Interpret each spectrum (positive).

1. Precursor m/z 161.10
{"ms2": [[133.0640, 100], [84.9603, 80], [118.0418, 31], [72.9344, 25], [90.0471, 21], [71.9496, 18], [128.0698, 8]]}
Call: Likely inorganic or metal-containing ion. A better scan would help confirm this. RT = 5.2 min

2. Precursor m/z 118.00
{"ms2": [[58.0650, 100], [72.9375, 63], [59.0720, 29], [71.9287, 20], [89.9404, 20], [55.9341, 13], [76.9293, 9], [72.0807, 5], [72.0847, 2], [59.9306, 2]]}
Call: Likely inorganic or metal-containing ion. RT = 5.2 min

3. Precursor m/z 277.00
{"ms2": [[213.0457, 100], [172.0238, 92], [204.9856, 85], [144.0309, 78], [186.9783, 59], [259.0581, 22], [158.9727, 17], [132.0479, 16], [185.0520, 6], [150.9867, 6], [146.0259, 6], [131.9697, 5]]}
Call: Likely inorganic or metal-containing ion. A better scan would help confirm this. RT = 5.2 min

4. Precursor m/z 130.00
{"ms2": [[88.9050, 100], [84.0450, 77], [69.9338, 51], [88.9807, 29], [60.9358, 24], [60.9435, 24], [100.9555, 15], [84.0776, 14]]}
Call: Likely inorganic or metal-containing ion. A better scan would help confirm this. RT = 5.2 min

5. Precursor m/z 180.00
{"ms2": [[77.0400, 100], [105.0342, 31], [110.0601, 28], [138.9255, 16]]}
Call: Likely inorganic or metal-containing ion. A better scan would help confirm this. RT = 5.2 min

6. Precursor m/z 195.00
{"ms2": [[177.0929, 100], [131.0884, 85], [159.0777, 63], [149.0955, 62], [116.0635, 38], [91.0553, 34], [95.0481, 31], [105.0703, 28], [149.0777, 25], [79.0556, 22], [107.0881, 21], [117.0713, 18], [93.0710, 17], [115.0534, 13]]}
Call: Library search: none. No confident formula. RT = 5.2 min

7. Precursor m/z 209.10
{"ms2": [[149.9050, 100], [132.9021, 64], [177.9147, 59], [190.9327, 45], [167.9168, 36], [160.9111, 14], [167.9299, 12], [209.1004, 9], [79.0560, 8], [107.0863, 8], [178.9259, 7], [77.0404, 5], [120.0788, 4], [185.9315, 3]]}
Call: Likely inorganic or metal-containing ion. RT = 5.2 min

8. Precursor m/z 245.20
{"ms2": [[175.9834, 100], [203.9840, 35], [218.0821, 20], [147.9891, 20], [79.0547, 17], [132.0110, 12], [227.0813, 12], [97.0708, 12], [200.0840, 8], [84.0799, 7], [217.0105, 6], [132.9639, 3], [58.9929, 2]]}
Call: Likely inorganic or metal-containing ion. A better scan would help confirm this. RT = 5.2 min

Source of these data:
Species: Mus musculus
Instrument: ABI Sciex 5600 TripleTOF
Genotype: Ahr heterozygous (Ahr+/-)
Material: serum
Treatment: none (chow diet)
Sample: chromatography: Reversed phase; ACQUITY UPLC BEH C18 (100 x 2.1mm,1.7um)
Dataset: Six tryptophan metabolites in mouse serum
